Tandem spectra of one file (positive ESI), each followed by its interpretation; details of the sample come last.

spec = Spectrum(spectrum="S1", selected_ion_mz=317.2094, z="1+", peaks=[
    (67.0548, 0.05, "C5H7+"),
    (69.0702, 0.06, "C5H9+"),
    (81.0701, 0.12, "C6H9+"),
    (83.0857, 0.11, "C6H11+"),
    (95.0857, 0.17, "C7H11+"),
    (109.1013, 0.08, "C8H13+"),
    (123.1169, 0.08, "C9H15+"),
    (221.2276, 0.06, "C16H29+"),
    (239.2374, 0.09),
    (317.2095, 1.00, "precursor")
])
Best ion formula, uncertain: C18H30NaO3+. Retention time: 11.2 min.

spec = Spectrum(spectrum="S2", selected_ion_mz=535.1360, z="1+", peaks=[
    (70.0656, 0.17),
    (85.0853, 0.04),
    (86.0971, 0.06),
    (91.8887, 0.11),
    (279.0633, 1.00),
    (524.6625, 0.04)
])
Low-mass fragments fit 86.0971 C5H12N+, 70.0656 C4H8N+. Often a marker: 70.0656 (proline immonium); isomers are possible. No formula scored well. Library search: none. Retention time: 6.9 min.

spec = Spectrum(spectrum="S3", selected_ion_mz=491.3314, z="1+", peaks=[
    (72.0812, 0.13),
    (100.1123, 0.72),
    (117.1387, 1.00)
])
Low-mass fragments fit 117.1387 C6H17N2+, 100.1123 C6H14N+, 72.0812 C4H10N+. No formula scored well. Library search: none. Retention time: 10.7 min.

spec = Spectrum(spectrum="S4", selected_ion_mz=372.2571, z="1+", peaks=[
    (74.0968, 0.14),
    (133.0653, 0.06, "C9H9O+"),
    (135.0806, 0.60, "C9H11O+"),
    (165.0372, 0.11, "C9H9OS+"),
    (165.0912, 1.00, "C10H13O2+"),
    (167.0528, 0.04, "C9H11OS+"),
    (179.0526, 0.05, "C10H11OS+"),
    (277.1625, 0.21, "C17H25OS+"),
    (295.1729, 0.97, "C17H27O2S+")
])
Best ion formula, uncertain: C20H38NO3S+. Retention time: 11.0 min.

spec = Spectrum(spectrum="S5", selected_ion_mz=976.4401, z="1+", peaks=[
    (70.0655, 0.83, "C4H8N+"),
    (116.0709, 0.26, "C5H10NO2+"),
    (120.0813, 0.24, "C8H10N+"),
    (213.0508, 0.49, "C8H9N2O5+"),
    (230.0774, 0.45, "C8H12N3O5+"),
    (233.1288, 1.00, "C13H17N2O2+"),
    (261.1237, 0.78, "C14H17N2O3+"),
    (341.1095, 0.84),
    (376.1873, 0.56),
    (488.1778, 0.25)
])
Best ion formula, uncertain: C47H62N9O14+. Likely class: Polypeptides. Retention time: 6.8 min.

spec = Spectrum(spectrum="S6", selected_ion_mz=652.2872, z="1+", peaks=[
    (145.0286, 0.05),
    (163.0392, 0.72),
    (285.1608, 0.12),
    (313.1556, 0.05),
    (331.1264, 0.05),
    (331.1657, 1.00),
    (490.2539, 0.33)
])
Candidate ion formulas, none certain: C34H42N3O10+ (89% of fragment height). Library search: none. Retention time: 10.0 min.

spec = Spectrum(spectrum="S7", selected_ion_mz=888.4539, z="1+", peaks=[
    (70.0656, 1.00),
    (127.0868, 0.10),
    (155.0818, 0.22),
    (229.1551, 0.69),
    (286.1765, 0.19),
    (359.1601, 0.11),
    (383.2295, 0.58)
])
Low-mass fragments fit 155.0818 C7H11N2O2+, 127.0868 C6H11N2O+, 70.0656 C4H8N+. Often a marker: 70.0656 (proline immonium); isomers are possible. No formula scored well. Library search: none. Retention time: 8.9 min.

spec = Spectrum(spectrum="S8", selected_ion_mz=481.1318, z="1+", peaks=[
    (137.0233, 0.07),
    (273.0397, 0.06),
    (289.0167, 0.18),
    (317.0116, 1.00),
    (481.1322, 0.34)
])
Candidate ion formulas, none certain: C26H25O7S+ (82% of fragment height). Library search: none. Retention time: 10.4 min.

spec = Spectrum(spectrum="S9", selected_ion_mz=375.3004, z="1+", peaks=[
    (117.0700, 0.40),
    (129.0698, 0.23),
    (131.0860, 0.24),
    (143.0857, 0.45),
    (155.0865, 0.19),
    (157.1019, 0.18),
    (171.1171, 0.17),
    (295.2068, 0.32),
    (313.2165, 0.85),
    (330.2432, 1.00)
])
Losses from the precursor: C2H7N to 330.2432. Low-mass fragments fit 171.1171 C13H15+, 157.1019 C12H13+, 143.0857 C11H11+, 131.0860 C10H11+, 129.0698 C10H9+, 117.0700 C9H9+. Candidate ion formulas, none certain: C23H39N2O2+ (76% of fragment height). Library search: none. Retention time: 11.0 min.

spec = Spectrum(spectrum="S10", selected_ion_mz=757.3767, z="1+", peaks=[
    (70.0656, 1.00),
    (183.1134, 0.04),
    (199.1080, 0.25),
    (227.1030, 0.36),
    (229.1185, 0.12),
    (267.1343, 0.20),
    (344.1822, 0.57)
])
Low-mass fragments fit 70.0656 C4H8N+. Often a marker: 70.0656 (proline immonium); isomers are possible. Candidate ion formulas, none certain: C36H57N2O15+ (94% of fragment height). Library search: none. Retention time: 8.1 min.

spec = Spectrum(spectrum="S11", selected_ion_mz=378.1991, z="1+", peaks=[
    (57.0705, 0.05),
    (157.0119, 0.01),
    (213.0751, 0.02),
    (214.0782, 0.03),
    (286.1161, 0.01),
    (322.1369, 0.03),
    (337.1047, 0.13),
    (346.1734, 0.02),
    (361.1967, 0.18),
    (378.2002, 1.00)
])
Losses from the precursor: CH4O to 346.1734, C4H8 to 322.1369. Low-mass fragments fit 57.0705 C4H9+. No formula scored well. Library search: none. Retention time: 10.6 min.

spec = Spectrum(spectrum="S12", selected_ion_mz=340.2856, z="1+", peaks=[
    (74.0969, 0.09),
    (147.1164, 0.08, "C11H15+"),
    (149.1327, 0.09, "C11H17+"),
    (151.1121, 0.17, "C10H15O+"),
    (161.1328, 0.11, "C12H17+"),
    (211.1490, 0.08),
    (253.1950, 0.09),
    (277.2166, 1.00, "C18H29O2+"),
    (295.2304, 0.08),
    (299.1997, 0.07)
])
Likely formula C20H34O3 ([M+NH4]+, ion C20H38NO3+). Retention time: 11.3 min.

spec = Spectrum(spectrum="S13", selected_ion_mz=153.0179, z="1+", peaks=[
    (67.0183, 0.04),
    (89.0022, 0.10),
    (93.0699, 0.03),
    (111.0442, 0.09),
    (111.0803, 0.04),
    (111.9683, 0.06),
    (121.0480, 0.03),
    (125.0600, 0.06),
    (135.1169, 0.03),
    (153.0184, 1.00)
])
Best ion formula, uncertain: C7H5O4+. The call may need more than this one scan. Retention time: 7.0 min.

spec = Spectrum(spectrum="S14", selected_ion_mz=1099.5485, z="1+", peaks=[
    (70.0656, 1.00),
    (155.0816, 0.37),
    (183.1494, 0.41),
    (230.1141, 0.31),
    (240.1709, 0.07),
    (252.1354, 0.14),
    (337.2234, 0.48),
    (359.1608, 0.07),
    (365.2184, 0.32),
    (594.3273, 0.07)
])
Low-mass fragments fit 155.0816 C7H11N2O2+, 70.0656 C4H8N+. Often a marker: 70.0656 (proline immonium); isomers are possible. No formula scored well. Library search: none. Retention time: 8.3 min.

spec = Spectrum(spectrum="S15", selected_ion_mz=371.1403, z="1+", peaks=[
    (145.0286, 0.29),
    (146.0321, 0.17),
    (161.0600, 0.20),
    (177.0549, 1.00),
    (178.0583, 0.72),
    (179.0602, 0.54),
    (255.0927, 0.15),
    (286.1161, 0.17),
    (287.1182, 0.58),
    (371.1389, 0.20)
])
Best ion formula, uncertain: C21H21O6+. What was isolated is the M+2 isotope of that ion. Retention time: 8.3 min.

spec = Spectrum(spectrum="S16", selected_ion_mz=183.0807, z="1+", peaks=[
    (100.9568, 0.04),
    (105.0337, 1.00, "C7H5O+ benzoyl"),
    (113.9638, 0.08),
    (118.9675, 0.25),
    (141.9836, 0.15),
    (183.0805, 0.22, "precursor")
])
[M+H]+ of C13H10O, probably Benzophenone, O=C(c1ccccc1)c1ccccc1. Retention time: 10.1 min.
Ranked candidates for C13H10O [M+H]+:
- Benzophenone, O=C(c1ccccc1)c1ccccc1: 84%
- 1-phenylhepta-3,5-diyn-1-one, CC#CC#CCC(=O)c1ccccc1: 4%
- other: 12%

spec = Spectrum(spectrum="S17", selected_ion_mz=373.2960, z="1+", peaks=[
    (69.0703, 0.31, "C5H9+"),
    (71.0859, 0.33, "C5H11+"),
    (81.0701, 0.31, "C6H9+"),
    (83.0858, 0.38, "C6H11+"),
    (95.0856, 0.30, "C7H11+"),
    (97.1014, 0.48, "C7H13+"),
    (109.1012, 0.23, "C8H13+"),
    (111.1170, 0.21, "C8H15+"),
    (299.2584, 0.55, "C18H35O3+"),
    (355.2844, 1.00, "C21H39O4+")
])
Probably MG 18:1;O, C21H40O5, as [M+H]+. Retention time: 11.2 min.

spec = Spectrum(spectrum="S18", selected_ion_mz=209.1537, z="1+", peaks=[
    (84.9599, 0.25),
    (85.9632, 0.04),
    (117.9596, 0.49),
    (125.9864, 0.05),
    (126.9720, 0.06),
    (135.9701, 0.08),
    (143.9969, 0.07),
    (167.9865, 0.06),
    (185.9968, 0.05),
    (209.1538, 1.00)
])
Best ion formula, uncertain: C13H21O2+. The call may need more than this one scan. Retention time: 10.5 min.

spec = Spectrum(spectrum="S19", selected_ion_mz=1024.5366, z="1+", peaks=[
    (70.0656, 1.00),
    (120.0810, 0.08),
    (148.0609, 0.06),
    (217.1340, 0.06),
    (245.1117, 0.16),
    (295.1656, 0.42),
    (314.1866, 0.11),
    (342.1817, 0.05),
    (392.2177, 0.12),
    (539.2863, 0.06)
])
Low-mass fragments fit 148.0609 C5H10NO4+, 120.0810 C8H10N+, 70.0656 C4H8N+. Often a marker: 70.0656 (proline immonium); isomers are possible. No formula scored well. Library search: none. Retention time: 9.0 min.

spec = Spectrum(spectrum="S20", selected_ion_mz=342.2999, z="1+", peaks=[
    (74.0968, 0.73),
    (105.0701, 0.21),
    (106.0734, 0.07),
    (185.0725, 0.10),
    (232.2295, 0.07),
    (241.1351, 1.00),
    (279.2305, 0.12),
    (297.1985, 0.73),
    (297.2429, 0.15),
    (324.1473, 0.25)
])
Best ion formula, uncertain: C20H40NO3+. This scan alone may not settle the call. Some main peaks are unassigned, so the spectrum may be mixed. Retention time: 11.0 min.

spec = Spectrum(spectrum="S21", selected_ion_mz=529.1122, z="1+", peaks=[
    (137.0234, 0.13, "C7H5O3+"),
    (153.0186, 0.37, "C7H5O4+"),
    (185.0602, 0.08, "C12H9O2+"),
    (187.0753, 0.11, "C12H11O2+"),
    (199.0759, 0.08, "C13H11O2+"),
    (213.0550, 0.16, "C13H9O3+"),
    (227.0701, 0.13, "C14H11O3+"),
    (255.0657, 1.00, "C15H11O4+"),
    (273.0763, 0.24, "C15H13O5+"),
    (377.1009, 0.10)
])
Best ion formula, uncertain: C29H21O10+. Another ion of the same compound would help confirm this. Retention time: 8.0 min.

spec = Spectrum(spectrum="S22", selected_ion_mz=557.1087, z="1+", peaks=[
    (107.0494, 1.00, "C7H7O+"),
    (137.0235, 0.36, "C7H5O3+"),
    (297.0395, 0.45, "C16H9O6+"),
    (325.0345, 0.13, "C17H9O7+"),
    (329.0293, 0.28, "C16H9O8+"),
    (339.0519, 0.13),
    (367.0448, 0.24, "C19H11O8+"),
    (409.0570, 0.22, "C21H13O9+"),
    (451.0673, 0.32, "C23H15O10+"),
    (557.1094, 0.22, "precursor")
])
Likely formula C30H20O11 ([M+H]+, ion C30H21O11+). Likely class: 2-arylbenzofuran flavonoids. Retention time: 9.1 min.

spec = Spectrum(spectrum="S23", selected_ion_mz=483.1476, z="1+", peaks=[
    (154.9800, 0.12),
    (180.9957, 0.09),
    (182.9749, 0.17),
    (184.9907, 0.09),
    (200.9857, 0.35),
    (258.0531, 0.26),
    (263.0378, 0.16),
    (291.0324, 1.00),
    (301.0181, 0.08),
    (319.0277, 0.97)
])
Candidate ion formulas, none certain: C26H27O7S+ (83% of fragment height). Assuming C26H27O7S+: main product ions: 319.0277 C15H11O6S+, 301.0181 C15H9O5S+, 291.0324 C14H11O5S+, 263.0378 C13H11O4S+, 200.9857 C7H5O5S+, 184.9907 C7H5O4S+, 180.9957 C8H5O3S+. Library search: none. Retention time: 10.5 min.

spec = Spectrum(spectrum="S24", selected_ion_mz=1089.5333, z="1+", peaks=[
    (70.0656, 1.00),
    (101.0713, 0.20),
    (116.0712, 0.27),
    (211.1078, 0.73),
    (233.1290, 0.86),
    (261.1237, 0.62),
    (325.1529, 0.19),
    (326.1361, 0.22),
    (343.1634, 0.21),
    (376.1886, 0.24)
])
Low-mass fragments fit 116.0712 C5H10NO2+, 101.0713 C4H9N2O+, 70.0656 C4H8N+. Often a marker: 70.0656 (proline immonium); isomers are possible. No formula scored well. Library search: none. Retention time: 7.4 min.

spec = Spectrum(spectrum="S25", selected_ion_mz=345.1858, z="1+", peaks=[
    (91.0544, 0.18, "C7H7+"),
    (105.0337, 0.21, "C7H5O+"),
    (105.0701, 0.17, "C8H9+"),
    (129.0701, 0.11, "C10H9+"),
    (131.0858, 1.00, "C10H11+"),
    (133.0650, 0.15, "C9H9O+"),
    (145.0650, 0.12, "C10H9O+"),
    (223.1122, 0.22, "C16H15O+"),
    (233.1331, 0.13, "C18H17+"),
    (251.1433, 0.13, "C18H19O+")
])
Best ion formula, uncertain: C24H25O2+. Retention time: 11.3 min.

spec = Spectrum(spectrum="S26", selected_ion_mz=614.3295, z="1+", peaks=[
    (70.0655, 0.53, "C4H8N+"),
    (86.0968, 0.05, "C5H12N+"),
    (116.0707, 0.27, "C5H10NO2+"),
    (183.1496, 0.63, "C10H19N2O+"),
    (194.0570, 0.17, "C8H8N3O3+"),
    (211.1445, 0.50, "C11H19N2O2+"),
    (261.1351, 1.00, "C13H17N4O2+"),
    (289.1299, 0.54, "C14H17N4O3+"),
    (326.2081, 0.25),
    (386.1826, 0.11, "C19H24N5O4+")
])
Best ion formula, uncertain: C30H44N7O7+. Retention time: 7.6 min.

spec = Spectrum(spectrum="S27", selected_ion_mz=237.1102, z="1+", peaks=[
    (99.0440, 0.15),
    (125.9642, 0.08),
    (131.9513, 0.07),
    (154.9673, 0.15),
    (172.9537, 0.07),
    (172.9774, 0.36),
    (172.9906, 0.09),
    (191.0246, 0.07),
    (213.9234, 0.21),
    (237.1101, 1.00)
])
Low-mass fragments fit 99.0440 C5H7O2+. No formula scored well. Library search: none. Retention time: 9.9 min.

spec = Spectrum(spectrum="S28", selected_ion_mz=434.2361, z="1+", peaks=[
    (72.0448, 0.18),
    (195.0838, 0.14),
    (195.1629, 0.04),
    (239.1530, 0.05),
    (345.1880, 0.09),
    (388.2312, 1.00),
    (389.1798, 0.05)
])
Losses from the precursor: CH2O2 to 388.2312. Candidate ion formulas, none certain: C24H36NO4S+ (71% of fragment height). If right, neutral C24H35NO4S, [M+H]+. Assuming C24H36NO4S+: fragment formulas: 389.1798 C22H29O4S+, 388.2312 C23H34NO2S+, 345.1880 C21H29O2S+, 195.0838 C11H15OS+, 72.0448 C3H6NO+. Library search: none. Retention time: 10.9 min.

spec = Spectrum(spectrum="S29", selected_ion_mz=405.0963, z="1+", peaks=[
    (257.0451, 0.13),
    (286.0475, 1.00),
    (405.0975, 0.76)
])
Candidate ion formulas, none certain: C23H17O7+ (68% of fragment height). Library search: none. Retention time: 10.3 min.

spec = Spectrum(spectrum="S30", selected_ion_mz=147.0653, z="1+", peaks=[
    (55.0548, 0.31, "C4H7+"),
    (64.9276, 0.07),
    (83.0134, 0.06, "C4H3O2+"),
    (83.0495, 0.22, "C5H7O+"),
    (101.0599, 1.00, "C5H9O2+"),
    (105.9540, 0.11),
    (111.0443, 0.48, "C6H7O2+"),
    (123.9646, 0.45),
    (124.0151, 0.67),
    (129.0548, 0.21, "C6H9O3+")
])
[M+H]+ of C6H10O4, probably adipic acid, O=C(O)CCCCC(=O)O. Likely class: Fatty Acyls. Retention time: 10.8 min.
Ranked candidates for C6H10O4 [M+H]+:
- adipic acid, O=C(O)CCCCC(=O)O: 80%
- other: 20%

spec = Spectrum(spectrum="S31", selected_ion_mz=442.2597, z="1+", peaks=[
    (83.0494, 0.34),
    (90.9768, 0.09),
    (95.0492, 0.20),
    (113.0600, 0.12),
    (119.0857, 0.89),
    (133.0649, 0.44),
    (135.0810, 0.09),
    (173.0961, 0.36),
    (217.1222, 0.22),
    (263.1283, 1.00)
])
Candidate ion formulas, none certain: C26H36NO5+ (88% of fragment height). Assuming C26H36NO5+: peaks explained: 263.1283 C15H19O4+, 217.1222 C14H17O2+, 173.0961 C12H13O+, 135.0810 C9H11O+, 133.0649 C9H9O+, 119.0857 C9H11+, 113.0600 C6H9O2+, 95.0492 C6H7O+, 83.0494 C5H7O+. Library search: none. Retention time: 11.3 min.

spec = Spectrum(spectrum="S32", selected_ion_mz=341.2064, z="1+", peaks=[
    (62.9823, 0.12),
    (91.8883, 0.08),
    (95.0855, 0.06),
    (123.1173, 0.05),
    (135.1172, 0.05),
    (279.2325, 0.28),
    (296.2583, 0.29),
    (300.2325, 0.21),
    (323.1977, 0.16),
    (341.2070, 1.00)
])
Low-mass fragments fit 135.1172 C10H15+, 123.1173 C9H15+, 95.0855 C7H11+. No formula scored well. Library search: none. Retention time: 11.1 min.

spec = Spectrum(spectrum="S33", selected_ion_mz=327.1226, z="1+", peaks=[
    (137.0599, 0.49, "C8H9O2+"),
    (143.0492, 0.09, "C10H7O+"),
    (145.0285, 0.40, "C9H5O2+"),
    (151.0390, 0.08, "C8H7O3+"),
    (171.0439, 0.08, "C11H7O2+"),
    (175.0754, 0.13, "C11H11O2+"),
    (177.0549, 0.77, "C10H9O3+"),
    (203.0705, 0.45, "C12H11O3+"),
    (277.0855, 0.06, "C18H13O3+"),
    (327.1230, 1.00, "precursor")
])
Tentatively 1,5-Bis(4-hydroxy-3-methoxyphenyl)-1,4-pentadien-3-one, COc1cc(C=CC(=O)C=Cc2ccc(O)c(OC)c2)ccc1O (C19H18O5, [M+H]+). Likely class: Cinnamic acids and derivatives. Retention time: 8.6 min.
Ranked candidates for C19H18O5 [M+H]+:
- 1,5-Bis(4-hydroxy-3-methoxyphenyl)-1,4-pentadien-3-one, COc1cc(C=CC(=O)C=Cc2ccc(O)c(OC)c2)ccc1O: 61%
- 1,5-bis(2-hydroxy-5-methoxyphenyl)penta-1,4-dien-3-one, COc1ccc(O)c(C=CC(=O)C=Cc2cc(OC)ccc2O)c1: 9%
- other: 30%

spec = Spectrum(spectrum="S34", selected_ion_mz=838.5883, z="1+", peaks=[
    (71.0860, 0.20, "C5H11+"),
    (85.1017, 0.12, "C6H13+"),
    (87.0443, 0.33, "C4H7O2+"),
    (89.0599, 1.00, "C4H9O2+"),
    (91.8883, 0.11),
    (121.0652, 0.11, "C8H9O+"),
    (133.0861, 0.51, "C6H13O3+"),
    (177.1124, 0.12, "C8H17O4+"),
    (247.2061, 0.14, "C17H27O+"),
    (291.2322, 0.22, "C19H31O2+")
])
Best ion formula, uncertain: C43H84NO14+. Retention time: 11.3 min.

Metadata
Mass spectrometer: Q Exactive
Study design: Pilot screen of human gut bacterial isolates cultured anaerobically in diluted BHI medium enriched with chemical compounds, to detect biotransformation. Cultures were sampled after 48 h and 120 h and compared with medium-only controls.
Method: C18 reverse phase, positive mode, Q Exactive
Time: 120 h
Run type: medium control
Setting: anaerobic culture
Extract: methanol-water (1:1)
Medium: diluted BHI (5x) with added chemical compounds
Project: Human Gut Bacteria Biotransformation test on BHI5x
